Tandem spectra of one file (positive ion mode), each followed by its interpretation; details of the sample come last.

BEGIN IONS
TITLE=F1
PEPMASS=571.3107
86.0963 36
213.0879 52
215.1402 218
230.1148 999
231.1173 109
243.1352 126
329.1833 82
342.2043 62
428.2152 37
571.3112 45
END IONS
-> Tentatively CCC(C)C(NC(=O)C(N)CCC(=O)O)C(=O)NC(C(=O)N1CCCC1C(=O)NC(CC(N)=O)C(=O)O)C(C)C or a related isomer (C25H42N6O9, [M+H]+). Estimated probability 0.51. Retention time: 2.2 min.
Structure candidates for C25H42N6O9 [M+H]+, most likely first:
CCC(C)C(NC(=O)C(N)CCC(=O)O)C(=O)NC(C(=O)N1CCCC1C(=O)NC(CC(N)=O)C(=O)O)C(C)C, p=13%
other, p=87%
Assigned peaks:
215.1402 C10H19N2O3+
230.1148 C9H16N3O4+
329.1833 C14H25N4O5+
571.3112 C25H43N6O9+ precursor

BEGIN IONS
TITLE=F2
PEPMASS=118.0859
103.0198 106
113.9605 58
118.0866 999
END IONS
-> Ion formula probably C5H12NO2+. This scan alone may not settle the call. Retention time: 10.4 min.

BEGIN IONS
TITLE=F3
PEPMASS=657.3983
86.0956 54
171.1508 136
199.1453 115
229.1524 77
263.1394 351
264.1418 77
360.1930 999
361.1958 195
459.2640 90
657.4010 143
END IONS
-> Tentatively CC(C)C(N)C(=O)NC(C(=O)NC(C(=O)N1CCCC1C(=O)N1CCCC1C(=O)NC(Cc1ccccc1)C(=O)O)C(C)C)C(C)C or a related isomer (C34H52N6O7, [M+H]+). Estimated probability 0.70. Retention time: 2.8 min.
Structure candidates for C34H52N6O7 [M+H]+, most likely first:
CC(C)C(N)C(=O)NC(C(=O)NC(C(=O)N1CCCC1C(=O)N1CCCC1C(=O)NC(Cc1ccccc1)C(=O)O)C(C)C)C(C)C, p=70%
other, p=30%
Assigned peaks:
86.0956 C5H12N+
199.1453 C10H19N2O2+
263.1394 C14H19N2O3+
360.1930 C19H26N3O4+
657.4010 C34H53N6O7+ precursor

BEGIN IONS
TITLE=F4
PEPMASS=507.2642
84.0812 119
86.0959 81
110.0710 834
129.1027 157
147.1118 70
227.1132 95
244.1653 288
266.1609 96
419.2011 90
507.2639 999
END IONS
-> Small ions: 129.1027 C6H13N2O+, 110.0710 C5H8N3+, 86.0959 C5H12N+, 84.0812 C5H10N+. Possible markers: 110.0710 (histidine immonium). Retention time: 2.0 min.

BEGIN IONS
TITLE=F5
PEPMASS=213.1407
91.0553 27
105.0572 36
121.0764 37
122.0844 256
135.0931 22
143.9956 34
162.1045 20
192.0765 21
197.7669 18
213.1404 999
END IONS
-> Likely formula C14H16N2 ([M+H]+, ion C14H17N2+). This scan alone may not settle the call. Estimated probability 0.88. Retention time: 3.6 min.
Structure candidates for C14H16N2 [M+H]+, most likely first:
3,5-dimethyl-2-(2-phenylethyl)pyrazine, Cc1cnc(CCc2ccccc2)c(C)n1, p=7%
2,5-dimethyl-3-(2-phenylethyl)pyrazine, Cc1cnc(C)c(CCc2ccccc2)n1 (in silico), p=3%
other, p=90%
Assigned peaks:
91.0553 C7H7+
105.0572 C7H7N+•
121.0764 C7H9N2+ loss of C7H8
122.0844 C7H10N2+•
213.1404 C14H17N2+ precursor

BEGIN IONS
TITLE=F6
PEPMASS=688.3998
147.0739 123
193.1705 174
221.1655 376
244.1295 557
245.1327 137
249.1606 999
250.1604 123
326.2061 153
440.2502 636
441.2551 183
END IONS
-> Not annotated. Retention time: 3.2 min.

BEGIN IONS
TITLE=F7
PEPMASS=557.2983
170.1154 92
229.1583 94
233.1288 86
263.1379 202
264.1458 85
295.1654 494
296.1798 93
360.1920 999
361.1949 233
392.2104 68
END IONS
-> Likely formula C29H40N4O7 ([M+H]+, ion C29H41N4O7+). Estimated probability 0.74. Retention time: 3.4 min.
Assigned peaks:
229.1583 C16H21O+
233.1288 C13H17N2O2+
263.1379 C14H19N2O3+
264.1458 C11H22NO6+
295.1654 C15H23N2O4+
360.1920 C19H26N3O4+

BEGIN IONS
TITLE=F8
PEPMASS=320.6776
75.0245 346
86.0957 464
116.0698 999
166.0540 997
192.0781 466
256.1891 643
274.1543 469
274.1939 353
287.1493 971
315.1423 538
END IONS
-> Small ions: 116.0698 C5H10NO2+, 86.0957 C5H12N+. Possible markers: 86.0957 (leucine or isoleucine immonium). Retention time: 3.3 min.

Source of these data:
Sample origin: Escherichia coli
Mass spectrometer: maXis 4G
Preparation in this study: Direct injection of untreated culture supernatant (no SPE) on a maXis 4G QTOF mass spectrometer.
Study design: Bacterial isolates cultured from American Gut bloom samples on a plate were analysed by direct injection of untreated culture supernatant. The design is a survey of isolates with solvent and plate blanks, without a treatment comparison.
Extract: untreated, no SPE
Setting: American Gut bloom isolates
Method: direct injection, maXis 4G
Material: culture supernatant
Data set: AMG Bloom Attack untreated supernatant
